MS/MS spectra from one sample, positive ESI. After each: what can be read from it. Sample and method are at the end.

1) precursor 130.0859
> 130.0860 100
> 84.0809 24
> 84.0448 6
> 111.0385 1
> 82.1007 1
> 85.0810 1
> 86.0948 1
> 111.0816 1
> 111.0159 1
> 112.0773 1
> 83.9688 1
[M+H]+ of C6H11NO2; best candidate, uncertain: Pipecolic acid, O=C(O)C1CCCCN1. Eluted at 17 s.
Possible structures for C6H11NO2 [M+H]+ (probability): 0.68 Pipecolic acid, O=C(O)C1CCCCN1; 0.32 something else
Peaks: 130.0860 C6H12NO2+ (precursor); 86.0948 C5H12N+ (loss of CO2); 84.0809 C5H10N+ (loss of CH2O2); 84.0448 C4H6NO+ (loss of C2H6O)

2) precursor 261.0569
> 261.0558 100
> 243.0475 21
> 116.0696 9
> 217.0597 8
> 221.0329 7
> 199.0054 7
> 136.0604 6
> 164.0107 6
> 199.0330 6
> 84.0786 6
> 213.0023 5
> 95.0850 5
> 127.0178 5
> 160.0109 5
Ion formula probably C8H14NaO8+. A better scan would help confirm this. Eluted at 22 s.

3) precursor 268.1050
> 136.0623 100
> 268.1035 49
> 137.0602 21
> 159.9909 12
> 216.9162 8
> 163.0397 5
Ion formula probably C10H14N5O4+. Eluted at 22 s.
Possible structures for C10H13N5O4 [M+H]+ (probability): 0.30 Adenosine, Nc1ncnc2c1ncn2C1OC(CO)C(O)C1O; 0.70 something else
Peaks: 268.1035 C10H14N5O4+ (precursor); 136.0623 C5H6N5+

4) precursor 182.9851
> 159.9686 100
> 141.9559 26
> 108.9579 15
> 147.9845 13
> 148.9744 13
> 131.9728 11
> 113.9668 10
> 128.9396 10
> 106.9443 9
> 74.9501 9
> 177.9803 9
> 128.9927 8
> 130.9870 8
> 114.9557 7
Reads as inorganic or metal-containing ion. A better scan would help confirm this. Eluted at 27 s.

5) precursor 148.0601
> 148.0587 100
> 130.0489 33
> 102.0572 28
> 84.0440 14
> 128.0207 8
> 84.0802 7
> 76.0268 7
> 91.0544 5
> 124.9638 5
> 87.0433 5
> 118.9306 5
[M+H]+ of C5H9NO4; best candidate, uncertain: glutamic acid, NC(CCC(=O)O)C(=O)O. Eluted at 28 s.

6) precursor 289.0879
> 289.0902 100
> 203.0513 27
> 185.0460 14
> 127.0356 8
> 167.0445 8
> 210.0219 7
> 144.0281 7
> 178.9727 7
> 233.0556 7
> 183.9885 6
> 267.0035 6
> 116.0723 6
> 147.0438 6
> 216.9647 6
Ion formula probably C10H18NaO8+. A better scan would help confirm this. Eluted at 40 s.

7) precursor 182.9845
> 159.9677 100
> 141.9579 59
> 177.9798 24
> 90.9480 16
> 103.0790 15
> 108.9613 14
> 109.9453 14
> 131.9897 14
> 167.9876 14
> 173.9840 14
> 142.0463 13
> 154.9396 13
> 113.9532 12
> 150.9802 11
Reads as inorganic or metal-containing ion. A better scan would help confirm this. Eluted at 59 s.

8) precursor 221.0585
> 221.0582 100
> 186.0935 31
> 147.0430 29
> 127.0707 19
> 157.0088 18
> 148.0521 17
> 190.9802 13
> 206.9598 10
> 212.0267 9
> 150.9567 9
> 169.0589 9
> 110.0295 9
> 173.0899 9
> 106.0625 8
The ion is C10H10ClN4+. A better scan would help confirm this. Eluted at 79 s.

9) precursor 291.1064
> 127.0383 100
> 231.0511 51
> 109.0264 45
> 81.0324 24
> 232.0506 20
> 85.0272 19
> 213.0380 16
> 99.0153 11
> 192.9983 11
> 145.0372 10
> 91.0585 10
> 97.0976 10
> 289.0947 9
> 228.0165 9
Ion formula probably C12H19O8+. A better scan would help confirm this. Eluted at 82 s.
Peaks: 231.0511 C9H11O7+ (loss of C3H8O); 213.0380 C9H9O6+ (loss of C3H10O2); 192.9983 C5H5O8+ (loss of C7H14); 127.0383 C6H7O3+; 85.0272 C4H5O2+; 81.0324 C5H5O+

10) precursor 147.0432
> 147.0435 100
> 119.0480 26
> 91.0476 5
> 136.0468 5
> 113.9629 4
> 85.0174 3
Ion formula probably C9H7O2+. Eluted at 86 s.
Peaks: 147.0435 C9H7O2+ (precursor); 119.0480 C8H7O+ (loss of CO)

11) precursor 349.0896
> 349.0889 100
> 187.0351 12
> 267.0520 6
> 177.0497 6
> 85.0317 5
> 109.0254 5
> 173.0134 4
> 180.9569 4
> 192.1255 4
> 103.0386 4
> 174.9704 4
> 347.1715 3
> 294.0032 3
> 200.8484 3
Ion formula probably C15H18NaO8+. Eluted at 91 s.

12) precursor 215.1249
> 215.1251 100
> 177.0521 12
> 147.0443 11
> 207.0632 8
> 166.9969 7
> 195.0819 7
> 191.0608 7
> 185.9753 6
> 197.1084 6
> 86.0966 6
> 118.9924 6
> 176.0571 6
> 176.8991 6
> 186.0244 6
Unassigned. Eluted at 98 s.

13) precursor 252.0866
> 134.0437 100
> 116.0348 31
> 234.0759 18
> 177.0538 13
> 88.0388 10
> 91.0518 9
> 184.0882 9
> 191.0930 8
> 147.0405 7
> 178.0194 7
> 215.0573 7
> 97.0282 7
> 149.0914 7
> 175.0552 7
[M+H]+ of C12H13NO5; probably Phenylacetylaspartic acid, O=C(O)CC(NC(=O)Cc1ccccc1)C(=O)O or a near isomer. Eluted at 103 s.
Possible structures for C12H13NO5 [M+H]+ (probability): 0.43 Phenylacetylaspartic acid, O=C(O)CC(NC(=O)Cc1ccccc1)C(=O)O; 0.57 something else
Peaks: 234.0759 C12H12NO4+ (loss of H2O); 177.0538 C10H9O3+ (loss of C2H5NO2); 134.0437 C4H8NO4+; 116.0348 C4H6NO3+; 97.0282 C5H5O2+; 88.0388 C3H6NO2+

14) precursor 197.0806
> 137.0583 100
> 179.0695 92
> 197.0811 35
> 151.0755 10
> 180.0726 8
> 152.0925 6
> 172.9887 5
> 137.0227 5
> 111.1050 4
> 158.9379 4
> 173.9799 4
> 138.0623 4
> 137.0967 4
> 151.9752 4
[M+H]+ of C10H12O4; best candidate, uncertain: 4Hydroxy3MEthoxyPhenylPropionic acid, COc1cc(CCC(=O)O)ccc1O. Eluted at 117 s.
Possible structures for C10H12O4 [M+H]+ (probability): 0.59 4Hydroxy3MEthoxyPhenylPropionic acid, COc1cc(CCC(=O)O)ccc1O; 0.07 COc1ccc(CCC(=O)O)cc1O; 0.34 something else
Peaks: 197.0811 C10H13O4+ (precursor); 179.0695 C10H11O3+ (loss of H2O); 151.0755 C9H11O2+ (loss of CH2O2); 137.0583 C8H9O2+ (loss of C2H4O2); 137.0227 C7H5O3+ (loss of C3H8O)

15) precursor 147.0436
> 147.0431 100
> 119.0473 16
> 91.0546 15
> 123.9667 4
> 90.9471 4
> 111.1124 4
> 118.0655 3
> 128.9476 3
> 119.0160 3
The ion is C9H7O2+. Eluted at 123 s.

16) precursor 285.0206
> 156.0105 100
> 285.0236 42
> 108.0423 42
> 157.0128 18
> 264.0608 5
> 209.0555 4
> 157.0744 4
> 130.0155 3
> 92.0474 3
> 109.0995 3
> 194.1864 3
[M+H]+ of C10H9ClN4O2S, probably Sulfachloropyridazine, Nc1ccc(S(=O)(=O)Nc2ccc(Cl)nn2)cc1. Likely class: Benzene and substituted derivatives. Eluted at 134 s.
Possible structures for C10H9ClN4O2S [M+H]+ (probability): 0.80 Sulfachloropyridazine, Nc1ccc(S(=O)(=O)Nc2ccc(Cl)nn2)cc1; 0.05 Sulfaclozine, Nc1ccc(S(=O)(=O)Nc2cncc(Cl)n2)cc1; 0.15 something else
Peaks: 156.0105 C6H6NO2S+

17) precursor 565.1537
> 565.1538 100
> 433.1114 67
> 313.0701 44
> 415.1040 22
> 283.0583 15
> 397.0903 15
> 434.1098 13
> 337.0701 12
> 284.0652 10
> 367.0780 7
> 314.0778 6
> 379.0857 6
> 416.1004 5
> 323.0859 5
[M+H]+ of C26H28O14; a weak lead is O=c1cc(-c2ccc(O)cc2)oc2c(C3OC(CO)C(O)C(O)C3OC3OC(CO)C(O)C3O)c(O)cc(O)c12 or something close to it. Likely class: Flavonoids. Eluted at 135 s.
Possible structures for C26H28O14 [M+H]+ (probability): 0.10 Isovitexin 2''-O-arabinoside, O=c1cc(-c2ccc(O)cc2)oc2cc(O)c(C3OC(CO)C(O)C(O)C3OC3OCC(O)C(O)C3O)c(O)c12; 0.06 O=c1cc(-c2ccc(O)cc2)oc2c(C3OC(CO)C(O)C(O)C3OC3OCC(O)C(O)C3O)c(O)cc(O)c12; 0.04 O=c1cc(-c2ccc(O)cc2)oc2c(C3OC(CO)C(O)C(O)C3OC3OC(CO)C(O)C3O)c(O)cc(O)c12; 0.80 something else
Peaks: 565.1538 C26H29O14+ (precursor); 433.1114 C21H21O10+; 397.0903 C21H17O8+; 379.0857 C14H19O12+; 367.0780 C20H15O7+; 337.0701 C19H13O6+; 313.0701 C17H13O6+; 283.0583 C16H11O5+

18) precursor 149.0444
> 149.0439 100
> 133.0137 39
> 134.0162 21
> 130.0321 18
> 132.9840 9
Ion formula probably C5H9O5+. A better scan would help confirm this. Eluted at 144 s.

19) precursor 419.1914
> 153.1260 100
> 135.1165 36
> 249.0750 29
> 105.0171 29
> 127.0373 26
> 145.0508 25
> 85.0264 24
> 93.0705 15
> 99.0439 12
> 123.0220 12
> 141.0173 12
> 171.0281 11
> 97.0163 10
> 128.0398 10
Ion formula probably C19H31O10+. Eluted at 152 s.
Peaks: 171.0281 C7H7O5+; 153.1260 C10H17O+; 141.0173 C6H5O4+; 135.1165 C10H15+; 127.0373 C6H7O3+; 105.0171 C3H5O4+; 99.0439 C5H7O2+; 93.0705 C7H9+

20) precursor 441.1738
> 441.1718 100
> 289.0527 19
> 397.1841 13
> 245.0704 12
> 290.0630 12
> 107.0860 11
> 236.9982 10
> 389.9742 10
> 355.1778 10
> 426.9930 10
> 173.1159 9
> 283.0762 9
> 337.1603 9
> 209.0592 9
Ion formula probably C19H30NaO10+. A better scan would help confirm this. Eluted at 152 s.
Peaks: 441.1718 C19H30NaO10+ (precursor); 397.1841 C18H30NaO8+ (loss of CO2); 337.1603 C16H26NaO6+; 283.0762 C11H16NaO7+; 236.9982 C8H6NaO7+; 209.0592 C14H9O2+; 173.1159 C9H17O3+; 107.0860 C8H11+

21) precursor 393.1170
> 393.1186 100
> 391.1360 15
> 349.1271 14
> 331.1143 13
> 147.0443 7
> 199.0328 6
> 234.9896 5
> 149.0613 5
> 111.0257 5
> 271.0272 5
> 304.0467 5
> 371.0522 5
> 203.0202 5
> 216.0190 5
Precursor loses CO2 to 349.1271. Eluted at 156 s.

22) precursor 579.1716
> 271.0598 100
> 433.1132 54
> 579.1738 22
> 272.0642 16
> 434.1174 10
[M+H]+ of C27H30O14; a weak lead is Isorhoifolin, CC1OC(OCC2OC(Oc3cc(O)c4c(=O)cc(-c5ccc(O)cc5)oc4c3)C(O)C(O)C2O)C(O)C(O)C1O or something close to it. Eluted at 158 s.
Possible structures for C27H30O14 [M+H]+ (probability): 0.68 Isorhoifolin, CC1OC(OCC2OC(Oc3cc(O)c4c(=O)cc(-c5ccc(O)cc5)oc4c3)C(O)C(O)C2O)C(O)C(O)C1O; 0.32 something else
Peaks: 579.1738 C27H31O14+ (precursor); 433.1132 C21H21O10+; 271.0598 C15H11O5+

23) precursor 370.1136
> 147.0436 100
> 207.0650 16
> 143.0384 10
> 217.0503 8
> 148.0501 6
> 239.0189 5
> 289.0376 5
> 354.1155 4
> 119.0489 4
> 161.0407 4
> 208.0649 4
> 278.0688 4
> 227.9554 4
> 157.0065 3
C16H20NO9+; most likely C16H16O9 as [M+NH4]+. No structure assigned. Eluted at 166 s.
Possible structures for C16H16O9 [M+NH4]+ (probability): 0.13 COC(=O)CC(C(=O)O)C(OC(=O)C=Cc1ccc(O)cc1)C(=O)O; 0.05 COC(=O)C(CC(=O)O)C(OC(=O)C=Cc1ccc(O)cc1)C(=O)O (in silico); 0.82 something else
Peaks: 239.0189 C10H7O7+; 217.0503 C12H9O4+; 207.0650 C11H11O4+; 147.0436 C9H7O2+; 119.0489 C8H7O+

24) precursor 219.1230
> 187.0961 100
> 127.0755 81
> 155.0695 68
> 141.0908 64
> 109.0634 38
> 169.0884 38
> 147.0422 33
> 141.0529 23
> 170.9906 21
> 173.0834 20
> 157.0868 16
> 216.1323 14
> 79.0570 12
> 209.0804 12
C10H19O5+; most likely C10H18O5 as [M+H]+. No structure assigned. A better scan would help confirm this. Eluted at 171 s.
Peaks: 187.0961 C9H15O4+ (loss of CH4O); 157.0868 C8H13O3+ (loss of C2H6O2); 155.0695 C8H11O3+ (loss of C2H8O2); 141.0908 C8H13O2+ (loss of C2H6O3); 141.0529 C7H9O3+ (loss of C3H10O2); 127.0755 C7H11O2+ (loss of C3H8O3); 109.0634 C7H9O+

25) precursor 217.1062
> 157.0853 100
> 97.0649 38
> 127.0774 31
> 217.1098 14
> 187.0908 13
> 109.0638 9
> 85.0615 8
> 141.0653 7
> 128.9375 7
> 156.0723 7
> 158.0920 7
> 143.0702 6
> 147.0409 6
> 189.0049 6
Ion formula probably C10H17O5+. Another ion of the same compound would help confirm this. Eluted at 172 s.
Peaks: 157.0853 C8H13O3+ (loss of C2H4O2); 143.0702 C7H11O3+ (loss of C3H6O2); 109.0638 C7H9O+; 97.0649 C6H9O+

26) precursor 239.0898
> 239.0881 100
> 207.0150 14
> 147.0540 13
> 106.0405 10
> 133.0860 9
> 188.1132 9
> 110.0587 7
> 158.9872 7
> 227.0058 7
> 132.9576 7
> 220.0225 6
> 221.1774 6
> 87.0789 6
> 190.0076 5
Ion formula probably C10H16NaO5+. Another ion of the same compound would help confirm this. Eluted at 174 s.

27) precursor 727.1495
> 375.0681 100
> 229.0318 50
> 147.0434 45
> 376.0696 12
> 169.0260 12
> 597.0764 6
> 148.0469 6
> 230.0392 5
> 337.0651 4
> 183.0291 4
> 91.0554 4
Ion formula probably C32H32NaO18+. Eluted at 174 s.
Peaks: 169.0260 C9H6NaO2+; 147.0434 C9H7O2+

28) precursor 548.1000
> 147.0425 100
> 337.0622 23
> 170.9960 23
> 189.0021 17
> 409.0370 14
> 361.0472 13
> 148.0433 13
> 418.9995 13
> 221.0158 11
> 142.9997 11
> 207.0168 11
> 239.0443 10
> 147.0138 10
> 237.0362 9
Ranked ion formulas (unconfirmed): C28H22NO9S+, score 0.16. Eluted at 175 s.

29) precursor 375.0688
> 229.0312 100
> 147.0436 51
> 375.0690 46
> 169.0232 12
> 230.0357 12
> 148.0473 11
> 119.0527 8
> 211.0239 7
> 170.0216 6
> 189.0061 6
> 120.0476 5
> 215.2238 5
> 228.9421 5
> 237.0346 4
Ion formula probably C16H16NaO9+. A better scan would help confirm this. Eluted at 175 s.
Possible structures for C16H16O9 [M+Na]+ (probability): 0.21 COC(=O)CC(C(=O)O)C(OC(=O)C=Cc1ccc(O)cc1)C(=O)O; 0.79 something else
Peaks: 375.0690 C16H16NaO9+ (precursor); 237.0346 C9H10NaO6+; 229.0312 C7H10NaO7+; 211.0239 C9H7O6+; 147.0436 C9H7O2+

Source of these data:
Organism or sample type: Citrus medica
Mass spectrometer: maXis 4G
Strain: Citron
Extract: ethanol
Material: leaf
Data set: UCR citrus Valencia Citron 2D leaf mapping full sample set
